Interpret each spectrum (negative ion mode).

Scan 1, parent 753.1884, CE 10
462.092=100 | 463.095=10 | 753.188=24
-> C25H41N2O22S-; most likely C25H42N2O22S as [M-H]-. No structure assigned. (p = 0.72).
Structure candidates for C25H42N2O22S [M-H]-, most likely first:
alpha-Neup5Ac-(2->3)-Galp-(1->3)-GalpNAc6S, CC(=O)NC1C(O)CC(OC2C(O)C(CO)OC(OC3C(O)C(COS(=O)(=O)O)OC(O)C3NC(C)=O)C2O)(C(=O)O)OC1C(O)C(O)CO (0.18)
alpha-NeupNAc-(2->6)-Galp-(1->4)-GlcpNAc6S, CC(=O)NC1C(O)OC(COS(=O)(=O)O)C(OC2OC(COC3(C(=O)O)CC(O)C(NC(C)=O)C(C(O)C(O)CO)O3)C(O)C(O)C2O)C1O (0.06)
alpha-Neup5Ac-(2->3)-Galp6S-(1->4)-GlcpNAc, CC(=O)NC1C(O)OC(CO)C(OC2OC(COS(=O)(=O)O)C(O)C(OC3(C(=O)O)CC(O)C(NC(C)=O)C(C(O)C(O)CO)O3)C2O)C1O (0.05)
CC(=O)NC1C(O)CC(OCC2OC(O)C(NC(C)=O)C(OC3OC(COS(=O)(=O)O)C(O)C(O)C3O)C2O)(C(=O)O)OC1C(O)C(O)CO (0.04)
CC(=O)NC1C(O)CC(OCC2OC(O)C(NC(C)=O)C(OC3OC(CO)C(OS(=O)(=O)O)C(O)C3O)C2O)(C(=O)O)OC1C(O)C(O)CO (0.04)
not listed (0.63)

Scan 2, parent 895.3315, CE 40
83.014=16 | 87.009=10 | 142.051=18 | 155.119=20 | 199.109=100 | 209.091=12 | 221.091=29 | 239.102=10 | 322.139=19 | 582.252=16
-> Low-mass fragments fit 142.051 C6H8NO3-, 87.009 C3H3O3-, 83.014 C4H3O2-. Formula: undetermined. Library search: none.

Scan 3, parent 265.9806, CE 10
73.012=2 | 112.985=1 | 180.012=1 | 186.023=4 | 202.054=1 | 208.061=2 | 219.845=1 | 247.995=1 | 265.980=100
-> Best ion formula, uncertain: C7H8NO6S2-. This scan alone may not settle the call.

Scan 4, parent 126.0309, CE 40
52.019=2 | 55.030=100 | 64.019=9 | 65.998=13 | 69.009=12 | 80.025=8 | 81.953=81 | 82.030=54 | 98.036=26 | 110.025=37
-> Best ion formula, uncertain: C4H4N3O2-. The call may need more than this one scan.

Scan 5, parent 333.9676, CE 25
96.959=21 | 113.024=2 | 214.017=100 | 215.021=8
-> Best ion formula, uncertain: C8H9NNaO8S2-. This ion alone may not settle the call.

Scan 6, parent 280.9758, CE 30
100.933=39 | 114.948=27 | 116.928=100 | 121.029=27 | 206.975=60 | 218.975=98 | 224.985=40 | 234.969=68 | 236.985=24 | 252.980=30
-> Reads as inorganic or metal-containing ion. (p = 0.80).

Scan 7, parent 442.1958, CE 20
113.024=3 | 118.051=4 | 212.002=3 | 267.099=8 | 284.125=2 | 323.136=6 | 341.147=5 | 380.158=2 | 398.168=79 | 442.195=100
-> Formula: undetermined. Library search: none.

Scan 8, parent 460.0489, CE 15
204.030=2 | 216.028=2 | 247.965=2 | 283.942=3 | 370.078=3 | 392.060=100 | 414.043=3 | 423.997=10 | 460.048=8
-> Tentative formulas, best first: C13H19NO15P- (score 0.10, explains 86%). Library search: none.

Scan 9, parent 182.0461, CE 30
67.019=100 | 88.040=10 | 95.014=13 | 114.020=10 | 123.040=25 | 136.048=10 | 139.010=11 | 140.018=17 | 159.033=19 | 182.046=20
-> [M-H]- of C8H9NO4; a weak lead is Methyl(2-furoylamino)acetic acid, CC(NC(=O)c1ccco1)C(=O)O or something close to it. (p = 0.50).
Peaks:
67.019 C4H3O-
95.014 C5H3O2- (loss of C3H5NO2)
114.020 C4H4NO3- (loss of C4H4O)
182.046 precursor
Structure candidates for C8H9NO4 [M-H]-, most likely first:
Methyl(2-furoylamino)acetic acid, CC(NC(=O)c1ccco1)C(=O)O (0.37)
not listed (0.63)

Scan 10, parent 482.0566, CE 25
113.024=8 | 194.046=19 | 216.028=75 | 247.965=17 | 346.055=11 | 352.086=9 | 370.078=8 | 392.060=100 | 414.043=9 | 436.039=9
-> Low-mass fragments fit 113.024 C5H5O3-. Tentative formulas, best first: C15H22N3O9P2S- (score 0.28, explains 98%). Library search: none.

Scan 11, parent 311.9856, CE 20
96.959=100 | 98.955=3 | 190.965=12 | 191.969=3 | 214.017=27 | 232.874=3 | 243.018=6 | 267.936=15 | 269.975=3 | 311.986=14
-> Best ion formula, uncertain: C8H10NO8S2-. This ion alone may not settle the call. (p = 0.75).
Peaks:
96.959 HO4S-
190.965 C5H3O6S-
214.017 C8H8NO4S- (loss of H2O4S)
267.936 C6H4O8S2-•
311.986 precursor

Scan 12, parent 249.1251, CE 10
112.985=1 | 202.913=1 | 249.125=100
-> Composition C13H17N2O3-; not identified further. This scan alone may not settle the call.

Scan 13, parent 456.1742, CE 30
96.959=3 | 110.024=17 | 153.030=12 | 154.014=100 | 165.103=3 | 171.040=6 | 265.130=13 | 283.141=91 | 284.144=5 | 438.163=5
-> Low-mass fragments fit 171.040 C6H7N2O4-. Tentative formulas, best first: C18H26N5O9- (score 0.19, explains 94%). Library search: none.

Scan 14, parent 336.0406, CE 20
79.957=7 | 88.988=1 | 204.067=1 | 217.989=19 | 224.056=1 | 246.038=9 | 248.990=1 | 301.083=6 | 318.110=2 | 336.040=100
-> Tentative formulas, best first: C11H14NO9S- (score 0.59, explains 74%). The first would be C11H15NO9S as [M-H]-. If C11H14NO9S-: main product ions: 224.056 C10H10NO5-, 88.988 C2HO4-. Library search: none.

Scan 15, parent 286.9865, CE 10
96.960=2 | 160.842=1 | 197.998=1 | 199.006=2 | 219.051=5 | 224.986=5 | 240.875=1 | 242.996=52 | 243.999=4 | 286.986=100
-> Losses from the precursor: CO2 to 242.996. Tentative formulas, best first: C10H7O8S- (score 0.77, explains 53%). The first would be C10H8O8S as [M-H]-. If C10H7O8S-: assigned ions: 242.996 C9H7O6S-, 224.986 C9H5O5S-. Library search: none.

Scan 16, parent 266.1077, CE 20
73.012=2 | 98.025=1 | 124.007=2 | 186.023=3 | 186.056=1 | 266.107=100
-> Tentative formulas, best first: C10H20NO5S- (score 0.29, explains 88%). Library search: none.

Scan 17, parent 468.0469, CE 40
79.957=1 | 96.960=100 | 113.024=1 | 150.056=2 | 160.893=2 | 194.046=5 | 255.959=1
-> Reads as inorganic or metal-containing ion. (p = 0.80).

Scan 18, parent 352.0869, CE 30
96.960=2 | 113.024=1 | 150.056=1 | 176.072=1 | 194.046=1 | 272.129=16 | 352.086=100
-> Best ion formula, uncertain: C16H18NO6S-. (p = 0.69).
Peaks:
96.960 HO4S-
150.056 C8H8NO2-
176.072 C10H10NO2-
194.046 C9H8NO4-
272.129 C16H18NO3- (loss of SO3)
352.086 precursor
Structure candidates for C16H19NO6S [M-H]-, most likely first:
CN1CCC23C=CC(O)CC2Oc2c(OS(=O)(=O)O)ccc(c23)C1 (0.12)
not listed (0.88)

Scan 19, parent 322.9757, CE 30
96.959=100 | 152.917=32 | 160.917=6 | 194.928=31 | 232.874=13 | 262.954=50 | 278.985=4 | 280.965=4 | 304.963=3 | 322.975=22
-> Reads as inorganic or metal-containing ion. (p = 0.80).

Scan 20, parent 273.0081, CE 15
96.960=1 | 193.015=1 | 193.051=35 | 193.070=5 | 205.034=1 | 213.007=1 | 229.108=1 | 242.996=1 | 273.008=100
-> Best ion formula, uncertain: C10H9O7S-. (p = 0.65).
Peaks:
193.015 C9H5O5- (loss of CH4O2S)
193.051 C10H9O4- (loss of SO3)
273.008 precursor
Structure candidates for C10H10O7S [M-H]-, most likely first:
ferulic acid 4-sulfate, COc1cc(C=CC(=O)O)ccc1OS(=O)(=O)O (0.16)
methyl 3-(4-hydroxy-3-sulfooxyphenyl)prop-2-enoate, COC(=O)C=Cc1ccc(O)c(OS(=O)(=O)O)c1 (0.05)
2-sulfooxy-3,4-dihydrochromene-2-carboxylic acid, O=C(O)C1(OS(=O)(=O)O)CCc2ccccc2O1 (0.04)
not listed (0.75)

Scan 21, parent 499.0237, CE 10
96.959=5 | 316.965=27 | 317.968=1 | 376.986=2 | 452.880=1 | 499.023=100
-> Reads as inorganic or metal-containing ion. (p = 0.80).

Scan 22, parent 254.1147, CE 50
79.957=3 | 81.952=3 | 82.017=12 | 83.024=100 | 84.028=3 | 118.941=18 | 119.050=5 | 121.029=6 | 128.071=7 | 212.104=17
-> Losses from the precursor: C2H2O to 212.104. Tentative formulas, best first: C11H16N3O4- (score 0.60, explains 70%). The first would be C11H17N3O4 as [M-H]-. If C11H16N3O4-: fragment formulas: 212.104 C9H14N3O3-, 128.071 C6H10NO2-, 121.029 C7H5O2-, 119.050 C8H7O-, 83.024 C3H3N2O-. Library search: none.

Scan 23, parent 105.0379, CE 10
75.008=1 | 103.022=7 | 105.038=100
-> Composition C4H9OS-; not identified further. This scan alone may not settle the call.

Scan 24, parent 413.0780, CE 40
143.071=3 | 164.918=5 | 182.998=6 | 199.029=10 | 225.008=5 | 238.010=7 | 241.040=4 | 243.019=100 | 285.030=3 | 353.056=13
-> Losses from the precursor: C2H4O2 to 353.056. Tentative formulas, best first: C15H17N4O8S- (score 0.31, explains 92%). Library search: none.

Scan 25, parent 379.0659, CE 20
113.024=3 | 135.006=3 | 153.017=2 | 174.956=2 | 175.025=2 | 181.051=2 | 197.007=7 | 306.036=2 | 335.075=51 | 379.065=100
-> Losses from the precursor: CO2 to 335.075. Low-mass fragments fit 113.024 C5H5O3-. Formula: undetermined. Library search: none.

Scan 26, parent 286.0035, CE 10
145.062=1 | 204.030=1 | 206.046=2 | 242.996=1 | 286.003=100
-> C10H8NO7S-; most likely C10H9NO7S as [M-H]-. No structure assigned. (p = 0.73).
Peaks:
204.030 C10H6NO4- (loss of H2O3S)
206.046 C10H8NO4- (loss of SO3)
242.996 C9H7O6S- (loss of HNCO)
286.003 precursor

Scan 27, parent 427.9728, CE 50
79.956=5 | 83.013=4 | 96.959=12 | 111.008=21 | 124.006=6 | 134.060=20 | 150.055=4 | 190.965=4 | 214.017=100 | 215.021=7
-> Tentative formulas, best first: C10H10N3O12S2- (score 0.09, explains 95%). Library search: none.

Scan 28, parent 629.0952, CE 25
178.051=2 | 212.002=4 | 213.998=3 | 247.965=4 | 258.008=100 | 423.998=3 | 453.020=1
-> Tentative formulas, best first: C24H25N2O16S- (score 0.27, explains 100%). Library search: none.

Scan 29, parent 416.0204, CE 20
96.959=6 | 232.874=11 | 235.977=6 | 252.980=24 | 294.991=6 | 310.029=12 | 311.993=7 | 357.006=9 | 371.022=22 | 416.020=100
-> Tentative formulas, best first: C17H10N3O8S- (score 0.34, explains 86%). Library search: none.

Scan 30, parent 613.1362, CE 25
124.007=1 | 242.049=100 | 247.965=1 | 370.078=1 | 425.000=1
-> Tentative formulas, best first: C19H34O20P- (score 0.11, explains 100%). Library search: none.

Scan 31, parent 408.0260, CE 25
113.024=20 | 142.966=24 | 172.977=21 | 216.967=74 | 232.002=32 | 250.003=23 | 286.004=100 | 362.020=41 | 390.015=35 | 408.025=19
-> Losses from the precursor: H2O to 390.015, CH2O2 to 362.020. Low-mass fragments fit 113.024 C5H5O3-. Commonly read as 113.024 (hexuronic acid or hexose fragment), though other structures fit. Tentative formulas, best first: C13H16NO10P2- (score 0.26, explains 96%); C13H14NO12S- (score 0.17, explains 96%). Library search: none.

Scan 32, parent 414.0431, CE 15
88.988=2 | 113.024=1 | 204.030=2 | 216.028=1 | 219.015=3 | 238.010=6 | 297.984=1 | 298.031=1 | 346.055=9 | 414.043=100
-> Losses from the precursor: C6H8O6 to 238.010. Low-mass fragments fit 113.024 C5H5O3-. Tentative formulas, best first: C17H17ClNO7S- (score 0.23, explains 100%); C15H16N3O7S2- (score 0.10, explains 100%). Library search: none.

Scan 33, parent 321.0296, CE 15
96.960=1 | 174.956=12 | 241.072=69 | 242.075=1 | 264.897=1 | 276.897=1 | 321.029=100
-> Losses from the precursor: SO3 to 241.072. Tentative formulas, best first: C11H13O9S- (score 0.70, explains 82%). The first would be C11H14O9S as [M-H]-. If C11H13O9S-: fragment formulas: 241.072 C11H13O6-, 174.956 CH3O8S-. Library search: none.

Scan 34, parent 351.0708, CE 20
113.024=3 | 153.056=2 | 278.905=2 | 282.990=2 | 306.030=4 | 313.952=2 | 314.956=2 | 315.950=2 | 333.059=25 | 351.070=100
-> Losses from the precursor: H2O to 333.059. Low-mass fragments fit 113.024 C5H5O3-. Tentative formulas, best first: C20H15O4S- (score 0.16, explains 53%); C11H15N2O11- (score 0.09, explains 60%). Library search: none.

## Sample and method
Study organism: Homo sapiens
Study: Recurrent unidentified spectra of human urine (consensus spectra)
